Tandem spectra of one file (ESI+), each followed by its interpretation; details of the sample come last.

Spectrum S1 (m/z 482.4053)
482.399: 24 C25H56NO7+ (precursor) | 465.383: 14 | 437.335: 9 | 421.965: 6 | 283.173: 100 C12H27O7+ | 239.149: 38 C10H23O6+ | 186.220: 13 C12H28N+ | 177.110: 13 | 133.084: 9 | 45.033: 40 C2H5O+
Interpretation: C25H56NO7+; most likely C25H52O7 as [M+NH4]+. No structure assigned. A better scan would help confirm this. Estimated probability 0.87. RT = 440 s.
Candidates for C25H52O7 [M+NH4]+, with the chance of each: CCCCCCCCCCCCCOCCOCCOCCOCCOCCOCCO 0.25 | CCCCCCCCCCCC(C)OCCOCCOCCOCCOCCOCCO (in silico) 0.05 | none of these 0.70

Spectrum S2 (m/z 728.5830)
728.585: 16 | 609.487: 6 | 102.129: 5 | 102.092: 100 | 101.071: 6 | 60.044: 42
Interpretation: Fragments with one fitting formula: 102.092 C5H12NO+, 101.071 C4H9N2O+, 60.044 C2H6NO+. RT = 452 s

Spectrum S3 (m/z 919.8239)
919.823: 27 C60H107N2O4+ (precursor) | 461.421: 10 | 460.416: 100 C30H54NO2+
Interpretation: [2M+H]+ of C30H53NO2; a weak lead is N-Docosanoyltyramine, CCCCCCCCCCCCCCCCCCCCCC(=O)NCCc1ccc(O)cc1 or something close to it. This ion alone may not settle the call. Estimated probability 0.69. RT = 397 s

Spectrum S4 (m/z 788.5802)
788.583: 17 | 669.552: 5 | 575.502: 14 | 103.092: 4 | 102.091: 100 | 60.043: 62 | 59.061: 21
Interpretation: Fragments with one fitting formula: 60.043 C2H6NO+, 59.061 C2H7N2+. RT = 445 s

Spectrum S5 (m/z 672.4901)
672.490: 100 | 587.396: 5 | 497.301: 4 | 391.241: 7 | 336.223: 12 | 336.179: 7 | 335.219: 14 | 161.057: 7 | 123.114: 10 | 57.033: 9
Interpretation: Fragments with one fitting formula: 57.033 C3H5O+. RT = 381 s

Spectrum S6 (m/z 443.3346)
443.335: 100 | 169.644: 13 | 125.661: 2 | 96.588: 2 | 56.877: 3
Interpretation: Ion formula probably C23H48NaO6+. A better scan would help confirm this. RT = 388 s

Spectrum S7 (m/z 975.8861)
489.450: 7 | 488.446: 100 C32H58NO2+ | 337.275: 6 C21H37O3+ | 138.091: 23 C8H12NO+ | 121.064: 11 C8H9O+ | 105.068: 4 | 101.069: 6
Interpretation: Ion formula probably C64H115N2O4+. Estimated probability 0.84. RT = 436 s

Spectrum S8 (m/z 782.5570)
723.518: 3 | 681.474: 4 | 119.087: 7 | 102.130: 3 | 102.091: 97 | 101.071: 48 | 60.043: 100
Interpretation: Fragments with one fitting formula: 101.071 C4H9N2O+, 60.043 C2H6NO+. RT = 425 s

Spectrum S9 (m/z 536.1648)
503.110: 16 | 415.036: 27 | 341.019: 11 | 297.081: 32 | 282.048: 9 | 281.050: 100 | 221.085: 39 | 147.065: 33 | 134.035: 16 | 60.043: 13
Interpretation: Likely siloxane background ion. A better scan would help confirm this. Estimated probability 0.93. RT = 462 s

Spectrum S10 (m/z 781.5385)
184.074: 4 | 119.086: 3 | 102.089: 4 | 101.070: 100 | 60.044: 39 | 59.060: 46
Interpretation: Fragments with one fitting formula: 101.070 C4H9N2O+, 60.044 C2H6NO+, 59.060 C2H7N2+. RT = 426 s

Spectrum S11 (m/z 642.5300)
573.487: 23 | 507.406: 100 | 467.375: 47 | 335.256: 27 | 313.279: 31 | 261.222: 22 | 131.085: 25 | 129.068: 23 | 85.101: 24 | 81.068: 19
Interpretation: Ion formula probably C37H72NO7+. A better scan would help confirm this. RT = 414 s

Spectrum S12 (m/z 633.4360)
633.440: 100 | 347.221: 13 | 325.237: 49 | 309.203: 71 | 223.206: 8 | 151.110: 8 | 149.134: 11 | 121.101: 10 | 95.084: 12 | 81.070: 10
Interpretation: Fragments with one fitting formula: 121.101 C9H13+, 81.070 C6H9+. RT = 391 s

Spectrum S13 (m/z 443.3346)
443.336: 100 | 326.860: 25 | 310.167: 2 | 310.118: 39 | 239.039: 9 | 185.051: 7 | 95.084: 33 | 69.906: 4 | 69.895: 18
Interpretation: Ion formula probably C23H48NaO6+. A better scan would help confirm this. RT = 472 s

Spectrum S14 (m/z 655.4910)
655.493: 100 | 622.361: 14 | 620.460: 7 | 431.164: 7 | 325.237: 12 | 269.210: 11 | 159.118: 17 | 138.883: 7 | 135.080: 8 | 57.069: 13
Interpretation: Fragments with one fitting formula: 57.069 C4H9+. RT = 406 s

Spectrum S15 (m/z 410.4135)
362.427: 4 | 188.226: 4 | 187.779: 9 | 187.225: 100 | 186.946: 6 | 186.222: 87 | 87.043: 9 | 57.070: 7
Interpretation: Fragments with one fitting formula: 87.043 C4H7O2+, 57.070 C4H9+. RT = 482 s

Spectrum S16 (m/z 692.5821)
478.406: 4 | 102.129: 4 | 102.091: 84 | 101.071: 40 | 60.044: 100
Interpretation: Fragments with one fitting formula: 101.071 C4H9N2O+, 60.044 C2H6NO+. RT = 458 s

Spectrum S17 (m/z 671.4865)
671.486: 28 C39H68NaO7+ (precursor) | 583.396: 100 C34H56NaO6+ | 431.278: 18 | 375.219: 18 | 375.173: 12 | 337.274: 19 C21H37O3+ | 321.163: 16 | 265.141: 13 C13H22NaO4+ | 109.064: 16 C7H9O+ | 87.046: 17
Interpretation: Ion formula probably C39H68NaO7+. A better scan would help confirm this. Estimated probability 0.69. RT = 396 s.
Candidates for C39H68O7 [M+Na]+, with the chance of each: Uvaricin, CCCCCCCCCCC(OC(C)=O)C1CCC(C2CCC(C(O)CCCCCCCCCCCCC3=CC(C)OC3=O)O2)O1 0.11 | none of these 0.89

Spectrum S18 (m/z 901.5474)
884.544: 19 C55H72N4O6+• | 855.540: 9 C54H71N4O5+ | 623.250: 26 C35H35N4O7+ | 622.248: 8 | 606.244: 23 | 605.238: 100 C35H33N4O6+ | 589.162: 8 | 573.207: 18 | 545.217: 33 C33H29N4O4+ | 395.366: 11 C29H47+
Interpretation: C55H73N4O7+; most likely C55H72N4O7 as [M+H]+. No structure assigned. Estimated probability 0.76. RT = 413 s.
Candidates for C55H72N4O7 [M+H]+, with the chance of each: C=Cc1c(C)c2cc3nc(c4c5[nH]c(cc6nc(cc1[nH]2)C(C=O)=C6CC)c(C)c5C(=O)C4(O)C(=O)OC)C(CCC(=O)OCC=C(C)CCCC(C)CCCC(C)CCCC(C)C)C3C 0.21 | C=CC1=C(C)C2=NC1=CC1=NC(=C(CC)C1=CO)C=c1[nH]c3c(c1C)C(=O)C(O)(C(=O)OC)C=3C1=NC(=C2)C(C)C1CCC(=O)OCC=C(C)CCCC(C)CCCC(C)CCCC(C)C 0.05 | none of these 0.74

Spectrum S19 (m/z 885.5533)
885.553: 6 C55H73N4O6+ (precursor) | 857.559: 7 C54H73N4O5+ | 608.253: 6 | 607.256: 89 C35H35N4O6+ | 606.248: 33 C35H34N4O6+• | 579.259: 7 C34H35N4O5+ | 548.238: 9 | 547.235: 100 C33H31N4O4+ | 519.238: 5 C32H31N4O3+ | 87.043: 7 C4H7O2+
Interpretation: C55H73N4O6+; most likely C55H72N4O6 as [M+H]+. No structure assigned. Likely class: Tetrapyrroles and derivatives. Estimated probability 0.82. RT = 456 s.
Candidates for C55H72N4O6 [M+H]+, with the chance of each: Pheophytin-b, C=Cc1c(C)c2cc3nc(c4c5[nH]c(cc6nc(cc1[nH]2)C(C=O)=C6CC)c(C)c5C(=O)C4C(=O)OC)C(CCC(=O)OCC=C(C)CCCC(C)CCCC(C)CCCC(C)C)C3C 0.62 | none of these 0.38

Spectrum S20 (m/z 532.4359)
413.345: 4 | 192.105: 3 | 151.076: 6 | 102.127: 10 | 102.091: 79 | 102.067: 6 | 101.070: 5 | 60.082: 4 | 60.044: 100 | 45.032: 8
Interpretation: Fragments with one fitting formula: 151.076 C9H11O2+, 102.127 C6H16N+, 60.044 C2H6NO+, 45.032 C2H5O+. RT = 418 s

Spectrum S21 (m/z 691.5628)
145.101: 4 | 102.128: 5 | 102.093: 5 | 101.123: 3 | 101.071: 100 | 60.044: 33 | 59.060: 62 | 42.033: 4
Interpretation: Tentative formulas, best first: C41H75N2O6+, score 0.23. Fragments with one fitting formula: 102.128 C6H16N+, 101.071 C4H9N2O+, 60.044 C2H6NO+, 59.060 C2H7N2+. RT = 459 s

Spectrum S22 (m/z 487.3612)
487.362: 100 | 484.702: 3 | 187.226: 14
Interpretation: Ion formula probably C25H52NaO7+. A better scan would help confirm this. RT = 407 s

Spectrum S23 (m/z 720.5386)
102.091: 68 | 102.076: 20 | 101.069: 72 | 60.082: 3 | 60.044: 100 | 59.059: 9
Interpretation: Fragments with one fitting formula: 60.044 C2H6NO+, 59.059 C2H7N2+. RT = 415 s

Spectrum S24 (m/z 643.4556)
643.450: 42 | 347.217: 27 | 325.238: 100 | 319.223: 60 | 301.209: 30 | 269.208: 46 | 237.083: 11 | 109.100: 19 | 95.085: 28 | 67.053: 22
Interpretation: Fragments with one fitting formula: 95.085 C7H11+. RT = 408 s

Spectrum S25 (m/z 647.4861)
647.484: 82 C37H68NaO7+ (precursor) | 559.400: 57 C32H56NaO6+ | 519.363: 23 C29H52NaO6+ | 518.394: 100 | 517.386: 37 C30H54NaO5+ | 507.370: 24 C30H51O6+ | 351.207: 15 | 335.258: 24 C21H35O3+ | 334.248: 16 | 209.115: 11 C10H18NaO3+
Interpretation: C37H68NaO7+; most likely C37H68O7 as [M+Na]+. No structure assigned. This ion alone may not settle the call. Estimated probability 0.77. RT = 415 s

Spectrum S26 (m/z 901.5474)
782.928: 18 | 623.252: 100 C35H35N4O7+ | 622.245: 42 C35H34N4O7+• | 607.244: 15 C36H35N2O7+ | 606.235: 17 C36H34N2O7+• | 605.236: 99 C35H33N4O6+ | 595.252: 33 C34H35N4O6+ | 591.225: 15 C34H31N4O6+ | 573.207: 21 | 545.221: 26 C33H29N4O4+
Interpretation: Ion formula probably C55H73N4O7+. Estimated probability 0.64. RT = 443 s.
Candidates for C55H72N4O7 [M+H]+, with the chance of each: C=Cc1c(C)c2cc3nc(c4c5[nH]c(cc6nc(cc1[nH]2)C(C=O)=C6CC)c(C)c5C(=O)C4(O)C(=O)OC)C(CCC(=O)OCC=C(C)CCCC(C)CCCC(C)CCCC(C)C)C3C 0.43 | none of these 0.57

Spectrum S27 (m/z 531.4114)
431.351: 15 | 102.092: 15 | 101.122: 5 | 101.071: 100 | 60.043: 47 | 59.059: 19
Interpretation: Fragments with one fitting formula: 102.092 C5H12NO+, 101.071 C4H9N2O+, 60.043 C2H6NO+, 59.059 C2H7N2+. RT = 419 s

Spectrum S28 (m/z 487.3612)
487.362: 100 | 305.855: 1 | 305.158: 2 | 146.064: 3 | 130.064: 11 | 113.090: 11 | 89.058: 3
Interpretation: Ion formula probably C25H52NaO7+. A better scan would help confirm this. RT = 387 s

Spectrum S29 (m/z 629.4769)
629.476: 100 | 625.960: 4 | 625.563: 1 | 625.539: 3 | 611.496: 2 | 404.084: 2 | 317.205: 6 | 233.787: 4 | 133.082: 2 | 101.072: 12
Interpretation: Ion formula probably C37H66NaO6+. A better scan would help confirm this. RT = 431 s

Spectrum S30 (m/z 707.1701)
707.172: 100 C34H31N2O15+ (precursor) | 375.101: 1 | 357.073: 1 | 60.044: 1 C2H6NO+
Interpretation: Ion formula probably C34H31N2O15+. Estimated probability 0.54. RT = 390 s.
Candidates for C34H30N2O15 [M+H]+, with the chance of each: CC(=O)Oc1ccc2c(c1CN(CC(=O)O)CC(=O)O)Oc1c(ccc(OC(C)=O)c1CN(CC(=O)O)CC(=O)O)C21OC(=O)c2ccccc21 0.48 | none of these 0.52

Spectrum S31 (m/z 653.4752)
653.474: 100 C39H66NaO6+ (precursor) | 651.203: 6 | 481.967: 6 | 423.085: 10 | 373.233: 26 C21H34NaO4+ | 337.273: 12 | 317.207: 51 C18H30NaO3+ | 179.138: 6 | 60.042: 26 | 45.033: 43 C2H5O+
Interpretation: Ion formula probably C39H66NaO6+. RT = 411 s

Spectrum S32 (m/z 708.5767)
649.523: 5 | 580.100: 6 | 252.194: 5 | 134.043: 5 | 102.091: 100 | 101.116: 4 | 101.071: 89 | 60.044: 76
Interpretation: Fragments with one fitting formula: 101.071 C4H9N2O+, 60.044 C2H6NO+. RT = 427 s

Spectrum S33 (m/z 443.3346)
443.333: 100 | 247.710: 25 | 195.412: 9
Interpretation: Ion formula probably C23H48NaO6+. A better scan would help confirm this. RT = 412 s

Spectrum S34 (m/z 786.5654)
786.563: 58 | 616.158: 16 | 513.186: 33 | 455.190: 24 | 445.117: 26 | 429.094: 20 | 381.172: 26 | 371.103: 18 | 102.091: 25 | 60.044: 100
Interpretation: Ion formula probably C43H81NO9P+. A better scan would help confirm this. RT = 468 s

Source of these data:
Organism: Thapsia garganica
Preparation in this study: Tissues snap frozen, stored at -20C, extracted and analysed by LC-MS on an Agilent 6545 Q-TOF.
Project: Thapsia Chemical Defense
